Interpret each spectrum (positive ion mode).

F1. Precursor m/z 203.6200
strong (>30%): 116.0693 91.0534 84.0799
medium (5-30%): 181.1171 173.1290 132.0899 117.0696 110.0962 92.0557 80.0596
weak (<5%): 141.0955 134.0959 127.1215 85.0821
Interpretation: No annotation. Retention 2.2 min.

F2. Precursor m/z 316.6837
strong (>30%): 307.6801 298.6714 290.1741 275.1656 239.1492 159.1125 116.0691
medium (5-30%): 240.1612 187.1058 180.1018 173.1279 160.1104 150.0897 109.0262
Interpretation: Losses from the precursor: H2O to 298.6714. By mass alone: 116.0691 C5H10NO2+. Retention 2.2 min.

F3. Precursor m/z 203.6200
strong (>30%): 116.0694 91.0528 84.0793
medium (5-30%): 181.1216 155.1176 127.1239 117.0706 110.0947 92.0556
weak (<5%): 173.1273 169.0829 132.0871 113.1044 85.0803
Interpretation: No confident match or formula. Retention 2.2 min.

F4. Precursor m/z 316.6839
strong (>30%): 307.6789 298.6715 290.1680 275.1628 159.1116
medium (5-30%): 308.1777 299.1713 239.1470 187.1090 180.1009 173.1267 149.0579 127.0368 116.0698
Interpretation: Losses from the precursor: H2O to 298.6715. By mass alone: 116.0698 C5H10NO2+. Retention 2.2 min.

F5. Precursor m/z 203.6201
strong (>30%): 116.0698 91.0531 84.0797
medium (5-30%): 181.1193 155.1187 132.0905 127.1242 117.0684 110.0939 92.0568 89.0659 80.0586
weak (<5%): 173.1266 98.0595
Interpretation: Not annotated. Retention 2.2 min.

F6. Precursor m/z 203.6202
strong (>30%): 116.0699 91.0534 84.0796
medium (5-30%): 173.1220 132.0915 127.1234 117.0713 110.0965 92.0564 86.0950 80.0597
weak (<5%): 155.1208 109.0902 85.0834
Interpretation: No annotation. Retention 2.2 min.

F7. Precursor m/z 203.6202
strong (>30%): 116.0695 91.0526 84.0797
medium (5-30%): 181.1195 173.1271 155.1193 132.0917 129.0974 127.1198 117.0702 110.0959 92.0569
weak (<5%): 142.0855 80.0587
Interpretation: Not annotated. Retention 2.2 min.

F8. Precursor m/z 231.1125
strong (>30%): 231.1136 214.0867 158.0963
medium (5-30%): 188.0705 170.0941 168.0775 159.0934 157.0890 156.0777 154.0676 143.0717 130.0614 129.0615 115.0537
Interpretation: By mass alone: 158.0963 C11H12N+, 115.0537 C9H7+. Retention 2.2 min.

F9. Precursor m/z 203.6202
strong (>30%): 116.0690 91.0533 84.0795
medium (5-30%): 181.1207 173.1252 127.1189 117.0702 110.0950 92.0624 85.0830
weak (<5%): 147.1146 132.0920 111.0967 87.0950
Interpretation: Not annotated. Retention 2.2 min.

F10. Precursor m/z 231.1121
strong (>30%): 214.0849 [C13H12NO2+ loss of NH3] 158.0957 [C11H12N+ loss of C2H3NO2] 130.0637 [C9H8N+ indolylmethyl (quinolinium)]
medium (5-30%): 231.1084 215.0909 208.0066 189.0701 188.0730 184.1216 168.0847 146.0605 143.9959 135.0737 86.0951
Interpretation: [M+H]+ of C13H14N2O2, probably Tetrahydroharman-3-carboxylic acid, CC1NC(C(=O)O)Cc2c1[nH]c1ccccc21. Likely class: Harmala alkaloids. This scan alone may not settle the call. Retention 2.3 min.
Possible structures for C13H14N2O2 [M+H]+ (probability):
- Tetrahydroharman-3-carboxylic acid, CC1NC(C(=O)O)Cc2c1[nH]c1ccccc21 (77%)
- other (23%)

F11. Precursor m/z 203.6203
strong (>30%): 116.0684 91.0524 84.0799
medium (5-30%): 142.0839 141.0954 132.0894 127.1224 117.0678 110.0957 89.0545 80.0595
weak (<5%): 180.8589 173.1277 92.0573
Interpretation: Not annotated. Retention 2.3 min.

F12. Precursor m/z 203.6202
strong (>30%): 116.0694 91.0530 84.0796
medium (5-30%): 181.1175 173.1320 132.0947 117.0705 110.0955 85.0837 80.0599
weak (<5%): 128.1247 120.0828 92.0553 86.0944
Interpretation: Not annotated. Retention 2.3 min.

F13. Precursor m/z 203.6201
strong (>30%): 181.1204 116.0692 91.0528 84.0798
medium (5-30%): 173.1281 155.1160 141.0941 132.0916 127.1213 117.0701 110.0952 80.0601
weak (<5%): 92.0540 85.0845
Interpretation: No confident match or formula. Retention 2.3 min.

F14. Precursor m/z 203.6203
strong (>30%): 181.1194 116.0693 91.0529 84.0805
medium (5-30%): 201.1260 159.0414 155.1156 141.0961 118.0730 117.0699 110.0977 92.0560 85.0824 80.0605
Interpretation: Not annotated. Retention 2.3 min.

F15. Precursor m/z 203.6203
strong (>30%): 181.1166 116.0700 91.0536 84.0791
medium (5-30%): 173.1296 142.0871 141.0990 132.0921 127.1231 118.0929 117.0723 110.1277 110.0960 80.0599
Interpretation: Unknown. Retention 2.3 min.

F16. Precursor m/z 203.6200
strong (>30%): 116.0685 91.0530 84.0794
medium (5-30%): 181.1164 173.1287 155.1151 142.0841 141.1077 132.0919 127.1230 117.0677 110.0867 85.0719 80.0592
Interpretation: Unassigned. Retention 2.3 min.

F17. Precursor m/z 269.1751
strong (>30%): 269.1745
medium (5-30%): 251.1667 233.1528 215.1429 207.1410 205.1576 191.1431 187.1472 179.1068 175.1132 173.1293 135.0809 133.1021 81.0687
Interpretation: Composition C15H25O4+; not identified further. Retention 2.3 min.

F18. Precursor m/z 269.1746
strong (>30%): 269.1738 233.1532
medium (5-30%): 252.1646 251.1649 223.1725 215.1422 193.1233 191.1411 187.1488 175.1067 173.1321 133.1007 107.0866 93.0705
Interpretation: Losses from the precursor: 2 H2O to 233.1532, 3 H2O to 215.1422. By mass alone: 133.1007 C10H13+. Retention 2.4 min.

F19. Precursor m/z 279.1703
strong (>30%): 120.0797 [C8H10N+ loss of C7H13NO3]
medium (5-30%): 279.1706 [C15H23N2O3+ (precursor)] 233.1656 130.0982 121.0840
weak (<5%): 269.1672 236.0802 209.1141 178.0690 151.0874 104.0611 103.0540 [C8H7+ loss of C7H16N2O3] 84.0859 81.0683
Interpretation: Likely formula C15H22N2O3 ([M+H]+, ion C15H23N2O3+). Likely class: Carboxylic acids and derivatives. This scan alone may not settle the call. Retention 2.4 min.
Possible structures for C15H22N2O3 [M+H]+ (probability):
- Phenylalanylisoleucine, CCC(C)C(NC(=O)C(N)Cc1ccccc1)C(=O)O (13%)
- H-Phe-Leu-OH, CC(C)CC(NC(=O)C(N)Cc1ccccc1)C(=O)O (3%)
- CC(C)(C)C(NC(=O)C(N)Cc1ccccc1)C(=O)O (3%)
- other (81%)

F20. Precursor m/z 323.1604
strong (>30%): 124.0743 [C7H10NO+ loss of C9H13NO4]
medium (5-30%): 290.1391 277.1550 [C15H21N2O3+ loss of CH2O2] 261.0440 231.0937 214.1176 200.1219 190.0765 166.0444 165.0544 [C9H9O3+ loss of C7H14N2O2] 160.0793 151.0753 [C9H11O2+ loss of C7H12N2O3] 144.0808 [C10H10N+ loss of C6H13NO5] 84.0402
Interpretation: Tentative composition C16H23N2O5+. Retention 2.4 min.

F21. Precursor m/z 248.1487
strong (>30%): 248.1470 [C11H22NO5+ (precursor)] 118.0847 [C5H12NO2+ loss of C6H10O3]
medium (5-30%): 230.1421 229.8085 212.1240 203.1183 202.1074 [C9H16NO4+ loss of C2H6O] 202.0817 184.0965 [C9H14NO3+ loss of C2H8O2] 103.0763 87.0804 [C5H11O+ loss of C6H11NO4]
weak (<5%): 228.9957 173.1288 86.0947
Interpretation: Likely formula C11H21NO5 ([M+H]+, ion C11H22NO5+). Retention 2.4 min.
Possible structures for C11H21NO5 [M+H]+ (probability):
- CCOC(=O)CCNC(=O)C(O)C(C)(C)CO (15%)
- 2-[[(5R)-5,6-dihydroxyhexanoyl]amino]-3-methylbutanoic acid, CC(C)C(NC(=O)CCCC(O)CO)C(=O)O (6%)
- CCOC(=O)C(C)NC(=O)C(O)C(C)(C)CO (4%)
- other (75%)

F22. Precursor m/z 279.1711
strong (>30%): 120.0812 [C8H10N+ loss of C7H13NO3]
medium (5-30%): 166.0898 121.0834 86.0961 [C5H12N+ loss of C10H11NO3]
weak (<5%): 233.1674 232.1103 216.1031 191.0755 189.0581 171.1152 147.0654 132.1041 130.1428 84.0423
Interpretation: Likely formula C15H22N2O3 ([M+H]+, ion C15H23N2O3+). Likely class: Carboxylic acids and derivatives. This scan alone may not settle the call. Retention 2.5 min.

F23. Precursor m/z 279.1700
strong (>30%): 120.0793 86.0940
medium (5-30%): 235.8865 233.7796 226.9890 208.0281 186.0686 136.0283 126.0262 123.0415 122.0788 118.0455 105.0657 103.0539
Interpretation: Likely formula C15H22N2O3 ([M+H]+, ion C15H23N2O3+). Some main peaks are unassigned, so the spectrum may be mixed. Retention 2.5 min.

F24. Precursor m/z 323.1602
strong (>30%): 182.0805 [C9H12NO3+ loss of C7H11NO2] 164.0690 [C9H10NO2+ loss of C7H13NO3] 124.0747 [C7H10NO+ loss of C9H13NO4]
medium (5-30%): 183.0861 165.0752 136.0733
weak (<5%): 321.1018 307.1382 165.0515 146.0659 137.0878 131.0653 125.0798 112.0559
Interpretation: Tentative composition C16H23N2O5+. Retention 2.5 min.

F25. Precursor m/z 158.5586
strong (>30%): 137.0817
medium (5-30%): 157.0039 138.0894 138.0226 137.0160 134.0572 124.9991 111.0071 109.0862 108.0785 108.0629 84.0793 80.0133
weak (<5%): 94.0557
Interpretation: Unassigned. Retention 2.6 min.

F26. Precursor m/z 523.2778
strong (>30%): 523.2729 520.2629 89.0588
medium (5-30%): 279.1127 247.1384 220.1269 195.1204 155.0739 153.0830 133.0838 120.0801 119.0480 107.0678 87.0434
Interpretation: By mass alone: 120.0801 C8H10N+, 89.0588 C4H9O2+, 87.0434 C4H7O2+. Commonly read as 120.0801 (phenylalanine immonium), 89.0588 (polyethylene glycol unit), though other structures fit. Retention 2.7 min.

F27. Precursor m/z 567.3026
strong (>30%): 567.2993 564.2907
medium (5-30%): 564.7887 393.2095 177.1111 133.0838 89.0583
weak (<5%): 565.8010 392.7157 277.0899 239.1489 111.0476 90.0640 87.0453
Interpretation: By mass alone: 89.0583 C4H9O2+. Commonly read as 89.0583 (polyethylene glycol unit), though other structures fit. Retention 2.7 min.

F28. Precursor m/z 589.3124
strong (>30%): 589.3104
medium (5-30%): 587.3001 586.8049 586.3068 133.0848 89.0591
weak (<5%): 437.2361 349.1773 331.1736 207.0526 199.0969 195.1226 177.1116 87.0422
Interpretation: By mass alone: 89.0591 C4H9O2+. Commonly read as 89.0591 (polyethylene glycol unit), though other structures fit. Retention 2.7 min.

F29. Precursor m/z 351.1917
strong (>30%): 182.0808 [C9H12NO3+ loss of C9H15NO2] 164.0697 [C9H10NO2+ loss of C9H17NO3] 136.0767
medium (5-30%): 249.1364 [C17H17N2+ loss of CH10O5] 233.1032 202.1026 183.0911 [C12H11N2+ loss of C6H16O5] 182.0251 165.0652 [C8H9N2O2+ loss of C10H18O3] 161.0304 145.0157 124.0756 [C7H10NO+] 120.0843 91.0574
Interpretation: Tentative composition C18H27N2O5+. Retention 2.7 min.
Possible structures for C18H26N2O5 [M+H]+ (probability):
- CN(C)c1ccc(C(=O)OCC(=O)NC2CCCCC(O)C2)cc1O (in silico) (11%)
- other (89%)

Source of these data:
Sample origin: Homo sapiens
Instrument: maXis
Material: feces
Clinical group: liver cirrhosis
Method: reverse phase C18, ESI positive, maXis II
Extract: methanol-water (1:1)
Dataset: twin study
